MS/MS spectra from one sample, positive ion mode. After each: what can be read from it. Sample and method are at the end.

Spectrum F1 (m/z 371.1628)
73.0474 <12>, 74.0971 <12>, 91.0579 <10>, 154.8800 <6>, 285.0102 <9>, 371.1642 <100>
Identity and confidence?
Reads as siloxane background ion. This scan alone may not settle the call. (p = 0.93). tR 704 s.

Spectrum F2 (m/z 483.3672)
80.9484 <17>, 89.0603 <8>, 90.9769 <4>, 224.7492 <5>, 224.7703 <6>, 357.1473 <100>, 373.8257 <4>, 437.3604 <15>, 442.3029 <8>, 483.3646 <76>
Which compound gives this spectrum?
Ion formula probably C26H52NaO6+. Some main peaks are unassigned, so the spectrum may be mixed. tR 702 s.

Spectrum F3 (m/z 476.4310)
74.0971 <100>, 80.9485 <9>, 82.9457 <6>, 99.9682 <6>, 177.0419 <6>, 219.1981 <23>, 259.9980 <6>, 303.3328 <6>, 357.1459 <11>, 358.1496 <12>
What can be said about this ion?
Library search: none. Candidate ion formulas, none certain: C27H58NO5+, score 0.26. By mass alone: 74.0971 C4H12N+. tR 691 s.

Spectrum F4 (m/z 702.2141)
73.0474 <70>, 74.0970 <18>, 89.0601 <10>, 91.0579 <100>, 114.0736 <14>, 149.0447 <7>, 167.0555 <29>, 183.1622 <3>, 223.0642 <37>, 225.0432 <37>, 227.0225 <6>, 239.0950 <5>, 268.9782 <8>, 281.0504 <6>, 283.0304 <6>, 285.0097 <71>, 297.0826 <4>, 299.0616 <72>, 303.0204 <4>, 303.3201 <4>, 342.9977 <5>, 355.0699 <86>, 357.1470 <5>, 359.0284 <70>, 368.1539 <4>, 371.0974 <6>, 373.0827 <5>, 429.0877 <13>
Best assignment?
Reads as siloxane background ion. (p = 0.95). tR 688 s.

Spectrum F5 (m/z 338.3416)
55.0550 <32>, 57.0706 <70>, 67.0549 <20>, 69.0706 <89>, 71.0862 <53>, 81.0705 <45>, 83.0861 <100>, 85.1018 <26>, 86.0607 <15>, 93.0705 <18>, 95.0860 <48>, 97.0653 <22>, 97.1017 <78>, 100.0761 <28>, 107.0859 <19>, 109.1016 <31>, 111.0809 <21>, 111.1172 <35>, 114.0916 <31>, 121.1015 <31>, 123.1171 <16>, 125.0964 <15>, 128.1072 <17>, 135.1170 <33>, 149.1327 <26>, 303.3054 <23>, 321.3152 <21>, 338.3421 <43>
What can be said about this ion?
C22H44NO+; most likely C22H43NO as [M+H]+. No structure assigned. Likely class: Fatty Acyls. (p = 0.94). tR 704 s.
Peaks:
- 55.0550 = C4H7+
- 57.0706 = C4H9+
- 67.0549 = C5H7+
- 69.0706 = C5H9+
- 71.0862 = C5H11+
- 81.0705 = C6H9+
- 83.0861 = C6H11+
- 85.1018 = C6H13+
- 86.0607 = C4H8NO+
- 93.0705 = C7H9+
- 95.0860 = C7H11+
- 97.0653 = C6H9O+
- 97.1017 = C7H13+
- 100.0761 = C5H10NO+
- 107.0859 = C8H11+
- 109.1016 = C8H13+
- 111.0809 = C7H11O+
- 111.1172 = C8H15+
- 114.0916 = C6H12NO+
- 121.1015 = C9H13+
- 123.1171 = C9H15+
- 125.0964 = C8H13O+
- 128.1072 = C7H14NO+
- 135.1170 = C10H15+
- 149.1327 = C11H17+
- 303.3054 = C22H39+
- 338.3421 = C22H44NO+ precursor

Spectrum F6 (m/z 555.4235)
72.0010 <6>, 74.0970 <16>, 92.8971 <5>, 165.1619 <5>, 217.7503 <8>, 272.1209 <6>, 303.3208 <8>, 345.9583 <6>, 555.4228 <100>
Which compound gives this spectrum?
The ion is C30H60NaO7+. This ion alone may not settle the call. tR 685 s.

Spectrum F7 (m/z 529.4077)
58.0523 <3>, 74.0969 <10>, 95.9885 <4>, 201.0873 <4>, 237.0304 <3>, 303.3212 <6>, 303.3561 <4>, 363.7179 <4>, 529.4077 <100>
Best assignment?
The ion is C28H58NaO7+. This ion alone may not settle the call. tR 683 s.

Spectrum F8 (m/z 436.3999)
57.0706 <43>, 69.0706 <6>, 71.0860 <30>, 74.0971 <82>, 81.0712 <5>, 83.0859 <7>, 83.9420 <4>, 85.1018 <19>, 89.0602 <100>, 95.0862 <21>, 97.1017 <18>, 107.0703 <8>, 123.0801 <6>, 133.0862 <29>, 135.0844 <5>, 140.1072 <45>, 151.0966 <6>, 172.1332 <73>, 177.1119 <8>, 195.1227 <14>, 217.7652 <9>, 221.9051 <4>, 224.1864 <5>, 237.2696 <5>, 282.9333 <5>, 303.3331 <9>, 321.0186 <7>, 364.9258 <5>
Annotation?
Ion formula probably C24H54NO5+. (p = 0.81). tR 683 s.
Peaks:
- 57.0706 = C4H9+
- 69.0706 = C5H9+
- 71.0860 = C5H11+
- 83.0859 = C6H11+
- 85.1018 = C6H13+
- 95.0862 = C7H11+
- 97.1017 = C7H13+
- 107.0703 = C4H11O3+
- 123.0801 = C8H11O+
- 151.0966 = C6H15O4+
- 172.1332 = C9H18NO2+
- 195.1227 = C8H19O5+

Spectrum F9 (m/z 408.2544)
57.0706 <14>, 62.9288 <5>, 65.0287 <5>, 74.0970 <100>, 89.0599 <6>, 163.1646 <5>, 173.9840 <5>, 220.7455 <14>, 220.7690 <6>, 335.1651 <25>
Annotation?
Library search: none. Candidate ion formulas, none certain: C26H34NO3+, score 0.27. By mass alone: 89.0599 C4H9O2+, 74.0970 C4H12N+. tR 697 s.

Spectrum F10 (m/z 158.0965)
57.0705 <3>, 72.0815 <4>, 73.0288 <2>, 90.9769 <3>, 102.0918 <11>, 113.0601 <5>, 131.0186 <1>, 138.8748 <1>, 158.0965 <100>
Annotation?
Ion formula probably C11H12N+. May be an in-source fragment. tR 702 s.

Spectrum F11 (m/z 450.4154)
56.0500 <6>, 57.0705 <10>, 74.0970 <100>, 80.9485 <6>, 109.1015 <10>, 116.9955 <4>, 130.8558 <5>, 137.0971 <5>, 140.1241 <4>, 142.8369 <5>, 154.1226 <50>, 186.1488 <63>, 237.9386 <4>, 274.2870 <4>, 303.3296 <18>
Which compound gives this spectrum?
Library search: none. No confident formula. By mass alone: 109.1015 C8H13+, 74.0970 C4H12N+, 57.0705 C4H9+, 56.0500 C3H6N+. tR 690 s.

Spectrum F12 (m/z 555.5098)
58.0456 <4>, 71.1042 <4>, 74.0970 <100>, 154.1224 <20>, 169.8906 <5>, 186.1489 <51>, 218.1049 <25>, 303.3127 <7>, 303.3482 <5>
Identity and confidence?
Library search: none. Candidate ion formulas, none certain: C33H67N2O4+, score 0.63. The first would be C33H66N2O4 as [M+H]+. If C33H67N2O4+: assigned ions: 186.1489 C10H20NO2+, 154.1224 C9H16NO+, 74.0970 C4H12N+. tR 693 s.

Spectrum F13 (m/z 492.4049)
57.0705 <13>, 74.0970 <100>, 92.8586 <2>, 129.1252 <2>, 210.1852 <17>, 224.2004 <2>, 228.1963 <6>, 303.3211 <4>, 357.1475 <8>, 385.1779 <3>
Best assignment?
Ion formula probably C30H54NO4+. This scan alone may not settle the call. (p = 0.72). tR 703 s.
Peaks:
- 57.0705 = C4H9+
- 210.1852 = C13H24NO+
- 228.1963 = C13H26NO2+

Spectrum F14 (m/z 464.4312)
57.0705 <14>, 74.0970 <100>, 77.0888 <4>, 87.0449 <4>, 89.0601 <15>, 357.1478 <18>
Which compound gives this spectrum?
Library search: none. No confident formula. By mass alone: 89.0601 C4H9O2+, 74.0970 C4H12N+, 57.0705 C4H9+. tR 683 s.

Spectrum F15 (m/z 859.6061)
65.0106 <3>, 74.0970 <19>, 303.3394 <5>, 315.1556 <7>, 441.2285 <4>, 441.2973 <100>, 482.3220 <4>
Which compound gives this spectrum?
The ion is C52H84NaO8+. tR 702 s.

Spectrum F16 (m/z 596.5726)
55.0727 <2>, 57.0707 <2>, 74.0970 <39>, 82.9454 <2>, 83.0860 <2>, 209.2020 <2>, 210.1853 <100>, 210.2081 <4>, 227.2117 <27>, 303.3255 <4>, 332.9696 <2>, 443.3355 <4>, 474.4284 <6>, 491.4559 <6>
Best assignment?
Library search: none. Candidate ion formulas, none certain: C36H74N3O3+, score 0.15. By mass alone: 74.0970 C4H12N+. tR 691 s.

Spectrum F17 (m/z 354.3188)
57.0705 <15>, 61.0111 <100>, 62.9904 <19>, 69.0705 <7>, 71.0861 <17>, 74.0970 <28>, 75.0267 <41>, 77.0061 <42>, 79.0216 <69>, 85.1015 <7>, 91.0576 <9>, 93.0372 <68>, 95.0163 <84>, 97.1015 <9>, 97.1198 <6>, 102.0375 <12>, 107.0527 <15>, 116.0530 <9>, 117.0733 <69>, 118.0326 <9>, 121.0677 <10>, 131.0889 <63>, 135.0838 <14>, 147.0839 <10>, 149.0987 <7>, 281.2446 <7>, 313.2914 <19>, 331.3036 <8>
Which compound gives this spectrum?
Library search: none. No confident formula. By mass alone: 97.1015 C7H13+, 85.1015 C6H13+, 74.0970 C4H12N+, 71.0861 C5H11+, 69.0705 C5H9+, 57.0705 C4H9+. tR 689 s.

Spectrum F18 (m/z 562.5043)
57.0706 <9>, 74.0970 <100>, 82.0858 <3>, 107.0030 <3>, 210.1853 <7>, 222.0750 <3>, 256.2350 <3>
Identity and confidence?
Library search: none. Candidate ion formulas, none certain: C32H68NO6+, score 0.58. If C32H68NO6+: main product ions: 210.1853 C13H24NO+, 57.0706 C4H9+. tR 685 s.

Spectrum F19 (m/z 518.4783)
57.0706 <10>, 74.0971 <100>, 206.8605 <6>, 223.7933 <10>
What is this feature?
Ion formula probably C30H64NO5+. (p = 0.51). tR 690 s.
Peaks:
- 57.0706 = C4H9+
- 74.0971 = C4H12N+

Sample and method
Source given for the study: environmental samples
Mass spectrometer: Q Exactive HF
Study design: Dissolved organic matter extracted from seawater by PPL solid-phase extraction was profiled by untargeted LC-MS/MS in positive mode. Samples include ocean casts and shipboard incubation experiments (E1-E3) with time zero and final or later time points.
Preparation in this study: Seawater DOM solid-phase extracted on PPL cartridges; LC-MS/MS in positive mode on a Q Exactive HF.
Sample metadata: material: seawater dissolved organic matter; extract: PPL solid-phase extraction; method: LC-MS/MS positive mode, Q Exactive HF; setting: incubation experiment E2
Project: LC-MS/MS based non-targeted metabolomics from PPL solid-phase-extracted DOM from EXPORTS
